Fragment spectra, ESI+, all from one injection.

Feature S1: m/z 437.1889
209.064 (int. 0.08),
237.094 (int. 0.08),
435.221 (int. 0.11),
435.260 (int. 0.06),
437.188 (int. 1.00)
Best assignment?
Ion formula probably C25H29N2O3S+. This scan alone may not settle the call. RT = 9.0 min

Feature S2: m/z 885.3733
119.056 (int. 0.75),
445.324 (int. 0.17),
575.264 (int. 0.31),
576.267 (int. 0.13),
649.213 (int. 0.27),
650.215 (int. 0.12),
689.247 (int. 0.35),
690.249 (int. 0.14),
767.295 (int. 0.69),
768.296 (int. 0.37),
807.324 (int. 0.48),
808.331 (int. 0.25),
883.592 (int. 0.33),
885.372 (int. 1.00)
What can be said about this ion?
Neutral losses: C6H6 to 807.324. RT = 6.7 min

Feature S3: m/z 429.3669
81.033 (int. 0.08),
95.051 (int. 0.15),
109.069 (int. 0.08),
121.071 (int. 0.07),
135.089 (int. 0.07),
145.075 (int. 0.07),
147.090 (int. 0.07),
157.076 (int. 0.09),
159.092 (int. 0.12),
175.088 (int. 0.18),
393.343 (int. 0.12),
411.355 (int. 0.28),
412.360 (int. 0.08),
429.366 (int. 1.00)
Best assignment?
Neutral losses: H2O to 411.355. By mass alone: 159.092 C10H11N2+, 157.076 C10H9N2+, 81.033 C5H5O+. Possible markers: 159.092 (tryptophan immonium). RT = 7.0 min

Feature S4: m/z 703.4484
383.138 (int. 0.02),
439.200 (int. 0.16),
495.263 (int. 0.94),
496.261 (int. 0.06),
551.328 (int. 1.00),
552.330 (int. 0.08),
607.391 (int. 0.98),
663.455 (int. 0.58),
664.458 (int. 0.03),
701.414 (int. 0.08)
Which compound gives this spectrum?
Ion formula probably C42H65NaO5P+. (p = 0.87). RT = 8.5 min.
Peak formulas, by exact mass: 663.455: C42H64O4P+; 607.391: C38H56O4P+; 495.263: C28H41NaO4P+; 439.200: C24H33NaO4P+

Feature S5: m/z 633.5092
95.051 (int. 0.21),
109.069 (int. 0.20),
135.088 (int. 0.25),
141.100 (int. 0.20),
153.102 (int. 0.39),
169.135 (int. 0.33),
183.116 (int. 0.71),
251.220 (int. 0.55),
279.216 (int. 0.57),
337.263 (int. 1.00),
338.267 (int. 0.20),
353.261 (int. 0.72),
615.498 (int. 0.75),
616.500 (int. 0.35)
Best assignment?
Neutral losses: H2O to 615.498. By mass alone: 153.102 C8H13N2O+. RT = 6.9 min

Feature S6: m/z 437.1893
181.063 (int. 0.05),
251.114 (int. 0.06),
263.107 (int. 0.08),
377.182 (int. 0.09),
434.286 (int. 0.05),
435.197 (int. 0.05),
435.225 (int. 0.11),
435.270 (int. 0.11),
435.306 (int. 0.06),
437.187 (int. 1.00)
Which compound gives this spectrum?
Ion formula probably C25H29N2O3S+. This scan alone may not settle the call. RT = 8.8 min

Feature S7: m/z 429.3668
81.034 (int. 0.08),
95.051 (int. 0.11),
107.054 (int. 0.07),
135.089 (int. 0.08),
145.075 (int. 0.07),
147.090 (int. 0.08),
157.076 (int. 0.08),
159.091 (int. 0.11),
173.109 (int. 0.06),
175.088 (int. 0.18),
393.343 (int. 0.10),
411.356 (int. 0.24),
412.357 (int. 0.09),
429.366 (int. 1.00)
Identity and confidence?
Neutral losses: H2O to 411.356. By mass alone: 159.091 C10H11N2+, 157.076 C10H9N2+, 81.034 C5H5O+. Possible markers: 159.091 (tryptophan immonium). RT = 7.0 min

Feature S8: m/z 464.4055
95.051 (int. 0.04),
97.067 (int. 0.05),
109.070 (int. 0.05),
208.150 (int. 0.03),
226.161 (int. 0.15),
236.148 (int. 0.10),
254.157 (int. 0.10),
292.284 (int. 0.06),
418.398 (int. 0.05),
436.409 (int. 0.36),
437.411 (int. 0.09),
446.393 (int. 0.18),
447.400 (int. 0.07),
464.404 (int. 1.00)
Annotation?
Neutral losses: H2O to 446.393, CO to 436.409. RT = 7.2 min

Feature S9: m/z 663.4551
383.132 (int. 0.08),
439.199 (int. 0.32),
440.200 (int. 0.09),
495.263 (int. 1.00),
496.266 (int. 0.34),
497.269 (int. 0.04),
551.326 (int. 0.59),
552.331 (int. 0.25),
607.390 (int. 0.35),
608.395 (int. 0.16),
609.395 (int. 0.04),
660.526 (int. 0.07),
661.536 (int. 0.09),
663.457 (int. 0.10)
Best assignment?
Composition C42H64O4P+; not identified further. This scan alone may not settle the call. RT = 8.3 min

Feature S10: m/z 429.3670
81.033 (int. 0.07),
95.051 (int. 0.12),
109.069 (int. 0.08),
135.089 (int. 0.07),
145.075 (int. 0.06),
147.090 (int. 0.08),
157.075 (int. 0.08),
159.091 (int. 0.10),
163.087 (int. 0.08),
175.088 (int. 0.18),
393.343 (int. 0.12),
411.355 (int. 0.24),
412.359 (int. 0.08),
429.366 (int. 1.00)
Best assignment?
Neutral losses: H2O to 411.355. By mass alone: 159.091 C10H11N2+, 81.033 C5H5O+. Possible markers: 159.091 (tryptophan immonium). RT = 7.0 min

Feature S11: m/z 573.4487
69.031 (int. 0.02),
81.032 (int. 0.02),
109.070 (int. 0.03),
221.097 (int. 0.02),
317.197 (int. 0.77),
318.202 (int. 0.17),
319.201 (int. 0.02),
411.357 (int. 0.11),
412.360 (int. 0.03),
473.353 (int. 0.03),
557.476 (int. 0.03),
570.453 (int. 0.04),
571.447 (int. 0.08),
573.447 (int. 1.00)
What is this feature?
Tentative formulas, best first: C31H61N2O7+ 0.12. RT = 7.6 min

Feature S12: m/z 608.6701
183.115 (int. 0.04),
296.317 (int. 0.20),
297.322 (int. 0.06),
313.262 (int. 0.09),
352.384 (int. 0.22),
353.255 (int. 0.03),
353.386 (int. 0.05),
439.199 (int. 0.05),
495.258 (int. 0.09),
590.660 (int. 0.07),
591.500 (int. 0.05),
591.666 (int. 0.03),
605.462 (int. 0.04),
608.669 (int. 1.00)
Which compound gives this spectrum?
Not annotated. RT = 7.8 min

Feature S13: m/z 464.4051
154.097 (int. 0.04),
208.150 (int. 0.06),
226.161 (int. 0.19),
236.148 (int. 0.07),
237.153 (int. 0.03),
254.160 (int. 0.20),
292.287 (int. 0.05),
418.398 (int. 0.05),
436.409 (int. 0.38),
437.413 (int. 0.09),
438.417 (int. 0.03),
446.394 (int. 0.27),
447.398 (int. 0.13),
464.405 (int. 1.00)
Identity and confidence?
Neutral losses: H2O to 446.394, CO to 436.409, CH2O2 to 418.398. By mass alone: 154.097 C7H12N3O+. RT = 7.2 min

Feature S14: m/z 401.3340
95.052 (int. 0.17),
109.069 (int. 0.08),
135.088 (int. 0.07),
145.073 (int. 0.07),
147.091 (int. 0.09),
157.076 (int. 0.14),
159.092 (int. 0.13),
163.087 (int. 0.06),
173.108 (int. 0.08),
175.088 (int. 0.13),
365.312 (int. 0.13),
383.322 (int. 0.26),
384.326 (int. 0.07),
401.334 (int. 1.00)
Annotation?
Neutral losses: H2O to 383.322, 2 H2O to 365.312. By mass alone: 159.092 C10H11N2+, 157.076 C10H9N2+. Possible markers: 159.092 (tryptophan immonium). RT = 6.7 min

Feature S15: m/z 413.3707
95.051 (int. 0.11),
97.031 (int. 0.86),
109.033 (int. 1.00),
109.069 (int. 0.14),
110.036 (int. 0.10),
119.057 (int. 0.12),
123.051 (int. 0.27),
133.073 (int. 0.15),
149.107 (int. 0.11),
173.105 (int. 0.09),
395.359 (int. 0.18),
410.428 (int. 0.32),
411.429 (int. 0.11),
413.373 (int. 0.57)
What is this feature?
Neutral losses: H2O to 395.359. RT = 8.1 min

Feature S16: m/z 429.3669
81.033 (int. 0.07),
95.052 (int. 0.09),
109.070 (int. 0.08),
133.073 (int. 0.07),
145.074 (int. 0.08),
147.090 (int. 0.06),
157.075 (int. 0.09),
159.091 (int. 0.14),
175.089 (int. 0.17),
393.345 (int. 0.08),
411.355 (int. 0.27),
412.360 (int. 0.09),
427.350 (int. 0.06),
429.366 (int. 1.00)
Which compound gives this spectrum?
Neutral losses: H2O to 411.355, 2 H2O to 393.345. By mass alone: 159.091 C10H11N2+, 81.033 C5H5O+. Possible markers: 159.091 (tryptophan immonium). RT = 6.9 min

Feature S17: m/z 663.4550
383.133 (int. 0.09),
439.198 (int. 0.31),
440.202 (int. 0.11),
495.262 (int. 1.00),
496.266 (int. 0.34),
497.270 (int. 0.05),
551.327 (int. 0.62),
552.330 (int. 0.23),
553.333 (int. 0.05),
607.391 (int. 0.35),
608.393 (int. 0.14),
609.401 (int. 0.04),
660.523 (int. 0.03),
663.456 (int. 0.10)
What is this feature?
Composition C42H64O4P+; not identified further. This scan alone may not settle the call. RT = 8.3 min

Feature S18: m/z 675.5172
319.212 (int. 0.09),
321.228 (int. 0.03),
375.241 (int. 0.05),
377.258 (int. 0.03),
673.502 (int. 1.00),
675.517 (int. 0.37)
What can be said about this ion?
Ion formula probably C39H72NaO7+. RT = 6.9 min

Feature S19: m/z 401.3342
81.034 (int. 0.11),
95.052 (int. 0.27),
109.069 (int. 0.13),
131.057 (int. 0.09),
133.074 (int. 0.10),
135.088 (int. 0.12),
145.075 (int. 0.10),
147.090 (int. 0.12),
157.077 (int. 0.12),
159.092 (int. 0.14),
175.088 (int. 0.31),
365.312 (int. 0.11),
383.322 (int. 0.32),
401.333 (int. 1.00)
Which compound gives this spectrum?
Neutral losses: H2O to 383.322, 2 H2O to 365.312. By mass alone: 159.092 C10H11N2+, 81.034 C5H5O+. Possible markers: 159.092 (tryptophan immonium). RT = 6.6 min

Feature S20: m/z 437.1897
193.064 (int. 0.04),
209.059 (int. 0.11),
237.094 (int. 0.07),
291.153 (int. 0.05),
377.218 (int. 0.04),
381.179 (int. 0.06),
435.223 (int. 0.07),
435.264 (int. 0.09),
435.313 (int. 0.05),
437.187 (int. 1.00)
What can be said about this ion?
Ion formula probably C25H29N2O3S+. This scan alone may not settle the call. RT = 9.0 min

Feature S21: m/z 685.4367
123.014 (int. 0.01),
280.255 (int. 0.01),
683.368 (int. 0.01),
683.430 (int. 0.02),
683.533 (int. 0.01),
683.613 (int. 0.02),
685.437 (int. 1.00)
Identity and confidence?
Composition C42H63NaO4P+; not identified further. This ion alone may not settle the call. RT = 8.2 min

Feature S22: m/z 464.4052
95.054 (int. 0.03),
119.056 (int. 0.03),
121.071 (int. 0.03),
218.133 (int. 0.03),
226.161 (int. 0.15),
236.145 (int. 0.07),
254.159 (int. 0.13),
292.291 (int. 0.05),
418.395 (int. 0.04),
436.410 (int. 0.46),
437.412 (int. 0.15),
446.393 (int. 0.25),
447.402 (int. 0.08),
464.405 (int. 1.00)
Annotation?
Neutral losses: H2O to 446.393, CO to 436.410. RT = 7.2 min

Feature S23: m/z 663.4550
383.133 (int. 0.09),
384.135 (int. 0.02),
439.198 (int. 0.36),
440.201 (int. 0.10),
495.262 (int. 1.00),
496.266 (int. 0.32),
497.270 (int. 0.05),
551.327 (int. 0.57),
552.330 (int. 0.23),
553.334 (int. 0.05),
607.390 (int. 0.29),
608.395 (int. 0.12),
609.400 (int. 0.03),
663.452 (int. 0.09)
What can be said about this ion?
Composition C42H64O4P+; not identified further. This scan alone may not settle the call. RT = 8.4 min

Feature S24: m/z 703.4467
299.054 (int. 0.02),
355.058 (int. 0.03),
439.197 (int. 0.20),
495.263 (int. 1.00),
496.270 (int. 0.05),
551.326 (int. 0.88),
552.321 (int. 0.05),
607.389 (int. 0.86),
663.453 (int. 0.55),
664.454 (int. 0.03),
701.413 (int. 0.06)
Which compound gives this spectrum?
Ion formula probably C42H65NaO5P+. (p = 0.87). RT = 8.5 min.
Peak formulas, by exact mass: 551.326: C32H49NaO4P+; 495.263: C28H41NaO4P+

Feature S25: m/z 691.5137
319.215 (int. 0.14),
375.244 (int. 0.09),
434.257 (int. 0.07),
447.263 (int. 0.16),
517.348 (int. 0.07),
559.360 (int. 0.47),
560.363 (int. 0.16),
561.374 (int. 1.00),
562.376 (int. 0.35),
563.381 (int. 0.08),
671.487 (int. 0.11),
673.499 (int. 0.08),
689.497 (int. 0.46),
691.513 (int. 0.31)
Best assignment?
No confident match or formula. RT = 6.8 min

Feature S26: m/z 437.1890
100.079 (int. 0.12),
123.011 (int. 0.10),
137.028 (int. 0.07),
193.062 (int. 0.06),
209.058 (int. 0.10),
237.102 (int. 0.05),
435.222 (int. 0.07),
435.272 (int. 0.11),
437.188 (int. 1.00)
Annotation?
Ion formula probably C25H29N2O3S+. This scan alone may not settle the call. RT = 8.9 min

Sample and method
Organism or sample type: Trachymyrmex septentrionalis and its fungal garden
MS platform: impact HD
Run details: latitude and longitude as deposited: 34.92 N, 79.35 W; material: fungus garden; chamber: top; extract: dichloromethane:methanol 2:1
Title: Trachymyrmex septentrionalis fungus gardens - NJ2017-NC2019
